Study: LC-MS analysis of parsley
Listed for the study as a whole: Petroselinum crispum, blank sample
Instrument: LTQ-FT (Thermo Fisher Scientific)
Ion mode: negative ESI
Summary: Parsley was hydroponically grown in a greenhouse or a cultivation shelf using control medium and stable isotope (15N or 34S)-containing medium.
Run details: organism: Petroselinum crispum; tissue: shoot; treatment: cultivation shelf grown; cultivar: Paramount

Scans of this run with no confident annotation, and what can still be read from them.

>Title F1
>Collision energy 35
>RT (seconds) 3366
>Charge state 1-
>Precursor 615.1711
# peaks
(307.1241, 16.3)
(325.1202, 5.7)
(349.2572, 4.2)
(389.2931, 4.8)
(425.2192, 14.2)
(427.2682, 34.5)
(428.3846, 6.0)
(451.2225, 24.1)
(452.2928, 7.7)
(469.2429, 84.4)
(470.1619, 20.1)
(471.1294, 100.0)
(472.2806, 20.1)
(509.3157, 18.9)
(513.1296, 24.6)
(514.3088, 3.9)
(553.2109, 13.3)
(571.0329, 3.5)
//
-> The ion is C30H31O14-. A better scan would help confirm this. Much of the strong signal is not assigned to this ion.

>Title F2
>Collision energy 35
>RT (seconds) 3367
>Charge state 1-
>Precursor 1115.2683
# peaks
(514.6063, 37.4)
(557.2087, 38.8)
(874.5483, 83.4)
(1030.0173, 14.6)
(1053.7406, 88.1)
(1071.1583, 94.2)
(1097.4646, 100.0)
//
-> Tentative composition C54H51O26-. Another ion of the same compound would help confirm this. Much of the strong signal is not assigned to this ion.

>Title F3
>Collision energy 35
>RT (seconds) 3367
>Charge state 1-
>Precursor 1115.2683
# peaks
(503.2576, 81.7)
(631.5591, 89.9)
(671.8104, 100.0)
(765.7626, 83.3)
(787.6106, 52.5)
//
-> Tentative composition C54H51O26-. Another ion of the same compound would help confirm this. Much of the strong signal is not assigned to this ion.

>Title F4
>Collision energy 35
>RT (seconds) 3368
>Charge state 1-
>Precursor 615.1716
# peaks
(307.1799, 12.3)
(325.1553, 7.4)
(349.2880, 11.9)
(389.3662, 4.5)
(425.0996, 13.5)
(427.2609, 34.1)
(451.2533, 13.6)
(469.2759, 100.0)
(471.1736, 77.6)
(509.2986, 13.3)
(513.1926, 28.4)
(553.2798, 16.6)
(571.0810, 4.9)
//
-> The ion is C30H31O14-. A better scan would help confirm this. Much of the strong signal is not assigned to this ion.

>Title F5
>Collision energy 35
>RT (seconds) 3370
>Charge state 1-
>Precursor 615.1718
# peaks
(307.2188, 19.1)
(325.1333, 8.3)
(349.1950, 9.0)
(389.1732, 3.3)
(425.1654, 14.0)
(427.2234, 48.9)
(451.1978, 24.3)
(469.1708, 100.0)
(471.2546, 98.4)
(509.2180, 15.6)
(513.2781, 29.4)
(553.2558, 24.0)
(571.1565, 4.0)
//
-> The ion is C30H31O14-. A better scan would help confirm this. Much of the strong signal is not assigned to this ion.

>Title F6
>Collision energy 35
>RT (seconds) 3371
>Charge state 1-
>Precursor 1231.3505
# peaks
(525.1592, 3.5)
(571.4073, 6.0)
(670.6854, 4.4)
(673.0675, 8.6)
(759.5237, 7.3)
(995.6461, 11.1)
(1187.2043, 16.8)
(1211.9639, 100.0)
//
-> Tentative composition C60H63O28-. Another ion of the same compound would help confirm this. Much of the strong signal is not assigned to this ion.

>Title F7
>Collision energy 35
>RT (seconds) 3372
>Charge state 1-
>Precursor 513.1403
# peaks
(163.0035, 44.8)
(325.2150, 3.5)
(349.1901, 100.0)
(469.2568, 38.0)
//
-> The ion is C26H25O11-. A better scan would help confirm this. Much of the strong signal is not assigned to this ion.

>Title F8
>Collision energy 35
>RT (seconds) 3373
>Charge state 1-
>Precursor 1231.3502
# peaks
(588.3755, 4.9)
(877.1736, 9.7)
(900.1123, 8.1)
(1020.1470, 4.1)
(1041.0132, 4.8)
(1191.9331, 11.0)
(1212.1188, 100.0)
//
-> Tentative composition C60H63O28-. Another ion of the same compound would help confirm this. Much of the strong signal is not assigned to this ion.

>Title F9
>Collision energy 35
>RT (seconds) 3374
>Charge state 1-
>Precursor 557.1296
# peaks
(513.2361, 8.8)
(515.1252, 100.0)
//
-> Tentative composition C27H25O13-. Much of the strong signal is not assigned to this ion.

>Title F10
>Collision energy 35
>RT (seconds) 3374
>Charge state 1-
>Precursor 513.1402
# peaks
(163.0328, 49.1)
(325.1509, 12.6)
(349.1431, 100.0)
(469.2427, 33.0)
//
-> Likely formula C26H26O11 ([M-H]-, ion C26H25O11-). A better scan would help confirm this. (p = 0.91)

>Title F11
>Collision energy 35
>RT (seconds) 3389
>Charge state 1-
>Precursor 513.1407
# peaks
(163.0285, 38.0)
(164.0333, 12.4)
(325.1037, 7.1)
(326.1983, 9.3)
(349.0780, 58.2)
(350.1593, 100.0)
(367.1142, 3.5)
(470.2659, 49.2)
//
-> The ion is C26H25O11-. A better scan would help confirm this. Much of the strong signal is not assigned to this ion.

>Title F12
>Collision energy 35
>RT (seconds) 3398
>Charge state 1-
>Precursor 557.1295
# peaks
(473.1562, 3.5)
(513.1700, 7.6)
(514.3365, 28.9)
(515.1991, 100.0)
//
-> Tentative composition C27H25O13-. A better scan would help confirm this. Much of the strong signal is not assigned to this ion.

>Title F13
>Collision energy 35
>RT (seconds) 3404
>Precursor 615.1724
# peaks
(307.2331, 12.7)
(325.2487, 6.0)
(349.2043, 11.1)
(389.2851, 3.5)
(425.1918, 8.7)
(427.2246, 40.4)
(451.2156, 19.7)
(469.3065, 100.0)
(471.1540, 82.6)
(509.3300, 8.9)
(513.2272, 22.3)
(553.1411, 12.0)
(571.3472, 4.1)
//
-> The ion is C30H31O14-. A better scan would help confirm this.

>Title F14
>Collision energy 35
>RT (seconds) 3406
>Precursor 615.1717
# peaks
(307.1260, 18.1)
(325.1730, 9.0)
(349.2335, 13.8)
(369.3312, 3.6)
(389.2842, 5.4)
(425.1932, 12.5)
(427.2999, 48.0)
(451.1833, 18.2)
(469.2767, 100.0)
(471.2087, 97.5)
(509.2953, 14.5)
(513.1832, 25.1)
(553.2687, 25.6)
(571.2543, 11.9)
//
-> The ion is C30H31O14-. A better scan would help confirm this. Much of the strong signal is not assigned to this ion.

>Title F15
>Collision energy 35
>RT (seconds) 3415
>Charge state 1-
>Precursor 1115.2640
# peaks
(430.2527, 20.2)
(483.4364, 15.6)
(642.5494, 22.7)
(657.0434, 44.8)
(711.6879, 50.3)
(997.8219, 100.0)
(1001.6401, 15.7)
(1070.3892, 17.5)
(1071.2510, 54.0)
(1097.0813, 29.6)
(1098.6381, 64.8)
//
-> Tentative composition C54H51O26-. Another ion of the same compound would help confirm this. Much of the strong signal is not assigned to this ion.
